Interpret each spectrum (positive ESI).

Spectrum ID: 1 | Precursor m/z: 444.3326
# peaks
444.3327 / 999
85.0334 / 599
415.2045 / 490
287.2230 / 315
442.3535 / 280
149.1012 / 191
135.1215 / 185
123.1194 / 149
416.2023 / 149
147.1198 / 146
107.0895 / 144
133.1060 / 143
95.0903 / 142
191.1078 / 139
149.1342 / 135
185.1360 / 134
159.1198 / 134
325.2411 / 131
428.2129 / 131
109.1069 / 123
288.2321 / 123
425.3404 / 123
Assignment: Peaks explained: 287.2230 C16H31O4+, 191.1078 C12H15O2+, 149.1342 C11H17+. Tentative composition C24H46NO6+. Eluted at 6.0 min.

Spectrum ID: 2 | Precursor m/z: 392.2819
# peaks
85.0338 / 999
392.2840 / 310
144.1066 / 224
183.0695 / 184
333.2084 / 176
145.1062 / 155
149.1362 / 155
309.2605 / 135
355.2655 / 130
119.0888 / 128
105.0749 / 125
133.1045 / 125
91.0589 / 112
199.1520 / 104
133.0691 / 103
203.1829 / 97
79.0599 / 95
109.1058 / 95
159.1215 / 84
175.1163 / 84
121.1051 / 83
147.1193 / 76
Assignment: Precursor loses C3H9N to 333.2084. Tentative composition C23H38NO4+. A better scan would help confirm this. Much of the strong signal is not assigned to this ion. Eluted at 6.0 min.

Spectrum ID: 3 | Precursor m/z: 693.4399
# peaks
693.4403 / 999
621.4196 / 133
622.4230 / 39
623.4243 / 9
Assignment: Ion C33H66NaO13+, likely [M+Na]+ of C33H66O13; structure open. Another ion of the same compound would help confirm this. Confidence 0.83. Eluted at 6.0 min.

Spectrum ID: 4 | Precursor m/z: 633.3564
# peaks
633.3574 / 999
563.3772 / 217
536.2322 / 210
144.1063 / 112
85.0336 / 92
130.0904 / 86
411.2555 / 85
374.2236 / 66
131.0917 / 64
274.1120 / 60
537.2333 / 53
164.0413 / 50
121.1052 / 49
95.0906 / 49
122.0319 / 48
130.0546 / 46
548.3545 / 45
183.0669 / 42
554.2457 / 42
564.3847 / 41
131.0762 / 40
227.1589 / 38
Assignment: Formula: undetermined. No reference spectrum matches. Eluted at 6.0 min.

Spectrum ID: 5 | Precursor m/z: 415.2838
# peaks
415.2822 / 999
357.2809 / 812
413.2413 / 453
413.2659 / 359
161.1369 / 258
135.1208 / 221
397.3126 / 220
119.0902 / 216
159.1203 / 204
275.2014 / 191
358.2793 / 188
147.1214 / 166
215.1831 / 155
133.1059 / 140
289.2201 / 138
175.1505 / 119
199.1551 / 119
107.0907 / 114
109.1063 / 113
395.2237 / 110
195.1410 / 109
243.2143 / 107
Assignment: The ion is C24H40NaO4+. A better scan would help confirm this. Much of the strong signal is not assigned to this ion. Eluted at 6.2 min.

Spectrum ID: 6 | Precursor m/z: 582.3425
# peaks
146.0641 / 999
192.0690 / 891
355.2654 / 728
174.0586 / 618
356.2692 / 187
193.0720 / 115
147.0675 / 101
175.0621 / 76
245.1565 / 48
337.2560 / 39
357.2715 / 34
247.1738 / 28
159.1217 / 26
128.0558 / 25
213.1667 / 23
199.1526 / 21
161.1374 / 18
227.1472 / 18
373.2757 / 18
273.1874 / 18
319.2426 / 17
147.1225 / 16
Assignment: The ion is C34H48NO7+. A better scan would help confirm this. Much of the strong signal is not assigned to this ion. Eluted at 6.2 min.

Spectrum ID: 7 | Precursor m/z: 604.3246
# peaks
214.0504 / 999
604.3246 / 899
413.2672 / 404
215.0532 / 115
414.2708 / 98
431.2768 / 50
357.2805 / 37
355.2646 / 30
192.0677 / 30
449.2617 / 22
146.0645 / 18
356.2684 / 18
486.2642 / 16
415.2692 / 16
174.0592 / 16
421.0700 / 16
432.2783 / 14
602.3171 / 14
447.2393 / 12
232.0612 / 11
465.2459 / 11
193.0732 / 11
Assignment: Tentative composition C34H47NNaO7+. Confidence 0.64. Eluted at 6.2 min.
Ranked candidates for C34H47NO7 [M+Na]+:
  23% CC(CCC(=O)O)C1CCC2C3C(O)CC4CC(OC(=O)CC5C(=O)Nc6ccccc65)CCC4(C)C3CC(O)C12C (in silico)
  77% something else

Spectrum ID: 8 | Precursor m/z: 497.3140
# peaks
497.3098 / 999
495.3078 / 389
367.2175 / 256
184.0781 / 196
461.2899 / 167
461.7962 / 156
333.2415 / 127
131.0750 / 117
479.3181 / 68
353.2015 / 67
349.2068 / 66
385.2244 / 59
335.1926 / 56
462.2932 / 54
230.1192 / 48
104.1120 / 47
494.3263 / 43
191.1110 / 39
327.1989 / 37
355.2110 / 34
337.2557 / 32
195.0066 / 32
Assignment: Tentative composition C27H45O8+. The call may need more than this one scan. Eluted at 6.3 min.

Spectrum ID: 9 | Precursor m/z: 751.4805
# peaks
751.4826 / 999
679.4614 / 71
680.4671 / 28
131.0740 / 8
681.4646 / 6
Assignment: Tentative composition C36H72NaO14+. Another ion of the same compound would help confirm this. Confidence 0.64. Eluted at 6.3 min.

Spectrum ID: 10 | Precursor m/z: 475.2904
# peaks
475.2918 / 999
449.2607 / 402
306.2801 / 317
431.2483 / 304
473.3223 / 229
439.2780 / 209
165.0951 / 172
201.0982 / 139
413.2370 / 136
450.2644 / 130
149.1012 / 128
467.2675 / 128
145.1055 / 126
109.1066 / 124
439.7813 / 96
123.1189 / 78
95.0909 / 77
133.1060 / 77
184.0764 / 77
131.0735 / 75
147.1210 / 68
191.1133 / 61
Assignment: Formula: undetermined. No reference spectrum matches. Eluted at 6.3 min.

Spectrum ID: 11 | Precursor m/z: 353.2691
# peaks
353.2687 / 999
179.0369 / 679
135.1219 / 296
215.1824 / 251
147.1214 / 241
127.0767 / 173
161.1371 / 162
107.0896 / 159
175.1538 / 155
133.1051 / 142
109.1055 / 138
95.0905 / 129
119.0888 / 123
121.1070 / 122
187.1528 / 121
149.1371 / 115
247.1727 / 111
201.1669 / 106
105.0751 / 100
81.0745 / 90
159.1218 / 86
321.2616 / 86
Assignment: Tentative composition C21H37O4+. A better scan would help confirm this. Much of the strong signal is not assigned to this ion. Eluted at 6.4 min.

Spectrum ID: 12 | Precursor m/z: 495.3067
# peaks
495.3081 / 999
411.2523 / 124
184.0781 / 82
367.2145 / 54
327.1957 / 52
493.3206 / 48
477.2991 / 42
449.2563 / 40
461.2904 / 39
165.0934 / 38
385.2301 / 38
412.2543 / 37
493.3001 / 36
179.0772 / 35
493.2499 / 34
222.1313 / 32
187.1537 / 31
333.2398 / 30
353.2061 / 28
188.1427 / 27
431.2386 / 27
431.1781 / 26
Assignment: Precursor loses H2O to 477.2991. Tentative composition C29H40N3O4+. The selected precursor is its M+1 isotope peak. Confidence 0.55. Eluted at 6.4 min.

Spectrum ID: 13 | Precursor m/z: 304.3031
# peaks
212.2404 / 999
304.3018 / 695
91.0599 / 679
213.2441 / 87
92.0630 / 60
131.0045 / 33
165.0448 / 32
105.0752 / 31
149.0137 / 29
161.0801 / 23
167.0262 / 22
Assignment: The ion is C21H38N+. Class: Benzene and substituted derivatives. A better scan would help confirm this. Confidence 0.90. Eluted at 6.5 min.

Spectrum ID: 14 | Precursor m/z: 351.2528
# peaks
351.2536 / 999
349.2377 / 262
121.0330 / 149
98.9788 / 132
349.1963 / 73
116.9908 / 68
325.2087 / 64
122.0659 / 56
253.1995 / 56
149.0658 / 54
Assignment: The ion is C19H36NaO4+. Another ion of the same compound would help confirm this. Eluted at 6.5 min.

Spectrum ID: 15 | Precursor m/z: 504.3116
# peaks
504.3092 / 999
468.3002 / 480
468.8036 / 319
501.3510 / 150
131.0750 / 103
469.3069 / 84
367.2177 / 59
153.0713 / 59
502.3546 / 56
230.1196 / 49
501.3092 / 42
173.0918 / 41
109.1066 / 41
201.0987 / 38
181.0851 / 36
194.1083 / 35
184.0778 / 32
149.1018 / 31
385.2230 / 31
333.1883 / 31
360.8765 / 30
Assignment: Tentative composition C25H47NO7P+. Possibly formed in the source. Eluted at 6.5 min.

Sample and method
Organism: Mus musculus
Mass spectrometer: impact
Preparation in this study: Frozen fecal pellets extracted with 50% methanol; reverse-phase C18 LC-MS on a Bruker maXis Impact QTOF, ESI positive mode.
Latitude and longitude as deposited: 32.84 N, 117.26 W
Treatment: Trypanosoma cruzi infection (CL+Luc)
Material: feces
Method: LC-MS C18 positive ESI, maXis Impact
Infection phase: post
Extract: 50% methanol
Health: Chagas disease (infected)
Time: day 14 post-infection
Tags: Chagas, fecal, Trypanosoma cruzi
